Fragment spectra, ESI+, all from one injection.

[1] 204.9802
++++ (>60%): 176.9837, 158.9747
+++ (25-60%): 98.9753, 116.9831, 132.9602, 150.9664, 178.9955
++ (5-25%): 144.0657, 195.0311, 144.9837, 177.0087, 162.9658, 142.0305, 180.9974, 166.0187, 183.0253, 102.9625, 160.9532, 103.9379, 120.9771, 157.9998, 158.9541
Mass differences fit CH2O2 to 158.9747. It comes off at 55 s.

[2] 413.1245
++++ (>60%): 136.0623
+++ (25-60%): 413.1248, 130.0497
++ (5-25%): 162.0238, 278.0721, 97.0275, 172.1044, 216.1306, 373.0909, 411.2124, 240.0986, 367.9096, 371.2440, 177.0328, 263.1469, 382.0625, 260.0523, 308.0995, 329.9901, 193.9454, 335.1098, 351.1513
Tentative composition C15H21N6O6S+. Estimated probability 0.57. It comes off at 191 s.
Peaks:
- 97.0275 C5H5O2+
- 130.0497 C5H8NO3+
- 136.0623 C5H6N5+
- 162.0238 C8H6N2S+•
- 240.0986 C10H14N3O4+ loss of C5H7N3O2S
- 278.0721 C13H14N2O3S+•
- 308.0995 C12H14N5O5+ loss of C3H7NOS
- 335.1098 C13H15N6O5+ loss of C2H6OS
- 373.0909 C12H17N6O6S+ loss of C3H4
- 413.1248 C15H21N6O6S+ (precursor)

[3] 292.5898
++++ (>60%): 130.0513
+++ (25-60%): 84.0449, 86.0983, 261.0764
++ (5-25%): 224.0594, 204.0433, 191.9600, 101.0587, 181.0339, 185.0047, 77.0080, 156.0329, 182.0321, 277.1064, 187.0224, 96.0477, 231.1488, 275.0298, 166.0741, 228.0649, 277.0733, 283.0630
No annotation. It comes off at 200 s.

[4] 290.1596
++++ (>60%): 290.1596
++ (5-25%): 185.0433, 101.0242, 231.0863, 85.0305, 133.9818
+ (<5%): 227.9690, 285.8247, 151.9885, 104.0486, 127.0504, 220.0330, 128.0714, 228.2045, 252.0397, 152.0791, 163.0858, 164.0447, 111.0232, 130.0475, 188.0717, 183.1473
Tentative composition C13H24NO6+. A better scan would help confirm this. It comes off at 202 s.

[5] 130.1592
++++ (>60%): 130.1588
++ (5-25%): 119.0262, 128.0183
Tentative composition C8H20N+. A better scan would help confirm this. It comes off at 214 s.

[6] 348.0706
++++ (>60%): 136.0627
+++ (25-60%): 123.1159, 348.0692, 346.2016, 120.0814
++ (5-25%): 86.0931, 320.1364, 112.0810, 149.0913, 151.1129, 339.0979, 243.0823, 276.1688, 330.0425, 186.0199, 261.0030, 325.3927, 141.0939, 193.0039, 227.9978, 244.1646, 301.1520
Tentative composition C10H15N5O7P+. It comes off at 220 s.

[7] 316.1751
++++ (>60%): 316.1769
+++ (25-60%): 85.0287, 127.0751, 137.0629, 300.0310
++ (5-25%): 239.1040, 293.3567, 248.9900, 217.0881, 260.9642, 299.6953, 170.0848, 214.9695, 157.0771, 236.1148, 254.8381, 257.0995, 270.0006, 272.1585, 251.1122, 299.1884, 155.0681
Tentative composition C15H26NO6+. This spectrum alone may not be enough to confirm it. Some main peaks are unassigned, so the spectrum may be mixed. It comes off at 220 s.

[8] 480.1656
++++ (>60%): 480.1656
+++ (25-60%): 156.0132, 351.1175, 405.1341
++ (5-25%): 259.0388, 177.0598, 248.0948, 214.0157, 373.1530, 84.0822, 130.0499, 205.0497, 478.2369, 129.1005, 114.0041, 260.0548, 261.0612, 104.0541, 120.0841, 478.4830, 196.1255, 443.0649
Mass differences fit C2H5NO2 to 405.1341. It comes off at 252 s.

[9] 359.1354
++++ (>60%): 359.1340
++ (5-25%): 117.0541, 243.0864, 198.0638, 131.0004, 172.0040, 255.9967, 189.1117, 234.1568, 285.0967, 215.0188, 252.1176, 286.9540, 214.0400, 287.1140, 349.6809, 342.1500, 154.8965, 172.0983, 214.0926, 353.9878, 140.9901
Tentative composition C17H19N4O5+. It comes off at 261 s.

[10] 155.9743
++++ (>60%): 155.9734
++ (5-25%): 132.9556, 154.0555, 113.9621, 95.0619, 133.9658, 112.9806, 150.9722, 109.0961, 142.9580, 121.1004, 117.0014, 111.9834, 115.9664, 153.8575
Reads as inorganic or metal-containing ion. Estimated probability 0.65. It comes off at 274 s.

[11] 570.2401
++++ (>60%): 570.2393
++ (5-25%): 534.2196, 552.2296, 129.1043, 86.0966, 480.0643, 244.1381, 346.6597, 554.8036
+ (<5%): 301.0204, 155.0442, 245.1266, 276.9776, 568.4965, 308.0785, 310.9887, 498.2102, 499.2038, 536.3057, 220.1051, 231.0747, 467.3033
Mass differences fit H2O to 552.2296, 2 H2O to 534.2196. It comes off at 310 s.

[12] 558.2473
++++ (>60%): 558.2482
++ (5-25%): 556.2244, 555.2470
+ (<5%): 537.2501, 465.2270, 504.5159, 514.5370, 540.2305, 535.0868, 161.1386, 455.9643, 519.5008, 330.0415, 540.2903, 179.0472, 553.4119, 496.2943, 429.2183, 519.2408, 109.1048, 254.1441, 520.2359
No confident match or formula. It comes off at 338 s.

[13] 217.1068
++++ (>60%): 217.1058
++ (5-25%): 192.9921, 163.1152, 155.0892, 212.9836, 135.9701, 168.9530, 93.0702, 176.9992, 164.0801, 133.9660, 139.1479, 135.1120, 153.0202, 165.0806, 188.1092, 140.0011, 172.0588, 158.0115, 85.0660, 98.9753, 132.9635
Unknown. It comes off at 342 s.

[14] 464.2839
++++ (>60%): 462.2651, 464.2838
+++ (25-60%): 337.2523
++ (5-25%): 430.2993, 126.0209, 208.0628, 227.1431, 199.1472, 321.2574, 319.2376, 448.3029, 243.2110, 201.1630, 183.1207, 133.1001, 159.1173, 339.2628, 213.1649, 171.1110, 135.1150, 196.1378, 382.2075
Tentative composition C26H42NO4S+. It comes off at 352 s.

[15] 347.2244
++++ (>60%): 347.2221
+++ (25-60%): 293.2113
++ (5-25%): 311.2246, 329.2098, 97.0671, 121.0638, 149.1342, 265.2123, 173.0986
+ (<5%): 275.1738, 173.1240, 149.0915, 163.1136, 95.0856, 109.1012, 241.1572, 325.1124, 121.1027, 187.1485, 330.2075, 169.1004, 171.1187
Unassigned. It comes off at 360 s.

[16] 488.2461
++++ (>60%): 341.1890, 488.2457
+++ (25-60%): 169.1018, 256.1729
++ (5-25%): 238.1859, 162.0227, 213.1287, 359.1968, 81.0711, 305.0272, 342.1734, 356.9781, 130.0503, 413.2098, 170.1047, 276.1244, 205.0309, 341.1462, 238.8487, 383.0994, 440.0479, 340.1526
Unassigned. It comes off at 364 s.

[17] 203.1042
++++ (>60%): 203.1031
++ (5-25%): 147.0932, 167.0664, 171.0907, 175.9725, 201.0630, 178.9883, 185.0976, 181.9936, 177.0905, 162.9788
Tentative composition C11H16NaO2+. This ion alone may not settle the call. It comes off at 365 s.

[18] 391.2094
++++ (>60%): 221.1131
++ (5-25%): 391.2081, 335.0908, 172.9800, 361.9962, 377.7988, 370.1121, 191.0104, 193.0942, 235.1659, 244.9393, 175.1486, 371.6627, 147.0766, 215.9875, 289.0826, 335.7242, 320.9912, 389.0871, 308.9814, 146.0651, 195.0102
Tentative composition C20H32NaO6+. Some main peaks are unassigned, so the spectrum may be mixed. It comes off at 368 s.

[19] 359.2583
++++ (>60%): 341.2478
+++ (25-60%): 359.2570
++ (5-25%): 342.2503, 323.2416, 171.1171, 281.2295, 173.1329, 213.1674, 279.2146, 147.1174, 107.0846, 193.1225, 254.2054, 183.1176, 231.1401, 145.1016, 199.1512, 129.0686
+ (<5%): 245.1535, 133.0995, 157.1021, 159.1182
[M+H-2H2O]+ of C23H38O5, probably Norcholic acid, CC(CC(=O)O)C1CCC2C3C(O)CC4CC(O)CCC4(C)C3CC(O)C12C. Likely class: Steroids and steroid derivatives. Estimated probability 0.74. It comes off at 382 s.
Peaks:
- 107.0846 C8H11+
- 145.1016 C11H13+
- 147.1174 C11H15+
- 171.1171 C13H15+ loss of C10H20O3
- 173.1329 C13H17+ loss of C10H18O3
- 183.1176 C14H15+ loss of C9H20O3
- 193.1225 C12H17O2+ loss of C11H18O
- 245.1535 C16H21O2+ loss of C7H14O
- 341.2478 C23H33O2+ loss of H2O
- 359.2570 C23H35O3+ (precursor)
Chance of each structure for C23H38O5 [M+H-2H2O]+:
- Norcholic acid, CC(CC(=O)O)C1CCC2C3C(O)CC4CC(O)CCC4(C)C3CC(O)C12C (0.74)
- Noravicholic acid, CC(CC(=O)O)C1C(O)CC2C3C(O)CC4CC(O)CCC4(C)C3CCC21C (0.05)
- none of these (0.21)

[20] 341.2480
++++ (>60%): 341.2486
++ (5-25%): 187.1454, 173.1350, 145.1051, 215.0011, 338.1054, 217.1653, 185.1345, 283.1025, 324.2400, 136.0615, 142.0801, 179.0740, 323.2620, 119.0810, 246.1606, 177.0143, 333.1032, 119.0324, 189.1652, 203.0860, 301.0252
Tentative composition C23H33O2+. Some main peaks are unassigned, so the spectrum may be mixed. It comes off at 383 s.

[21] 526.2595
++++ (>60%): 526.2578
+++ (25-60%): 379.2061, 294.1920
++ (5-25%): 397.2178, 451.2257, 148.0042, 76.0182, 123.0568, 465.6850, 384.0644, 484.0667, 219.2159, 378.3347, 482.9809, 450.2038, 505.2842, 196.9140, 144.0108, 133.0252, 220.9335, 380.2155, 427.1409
Mass differences fit C2H5NO2 to 451.2257, C5H7NO3 to 397.2178. It comes off at 386 s.

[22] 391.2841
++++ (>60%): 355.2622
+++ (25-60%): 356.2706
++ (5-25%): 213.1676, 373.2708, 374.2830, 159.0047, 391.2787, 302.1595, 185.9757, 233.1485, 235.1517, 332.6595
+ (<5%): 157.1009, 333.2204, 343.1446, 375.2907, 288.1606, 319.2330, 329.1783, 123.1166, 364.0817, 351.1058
Likely formula C24H38O4 ([M+H]+, ion C24H39O4+). Likely class: Steroids and steroid derivatives. Estimated probability 0.90. It comes off at 411 s.
Peaks:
- 123.1166 C9H15+
- 157.1009 C12H13+
- 355.2622 C24H35O2+ loss of 2 H2O
- 356.2706 C24H36O2+•
- 374.2830 C24H38O3+•

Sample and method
Mass spectrometer: maXis
Study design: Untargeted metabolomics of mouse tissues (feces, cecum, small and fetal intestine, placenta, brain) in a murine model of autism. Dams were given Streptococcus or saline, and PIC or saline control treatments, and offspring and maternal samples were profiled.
Run type: pooled QC
Data set: CalTech murine model autism study
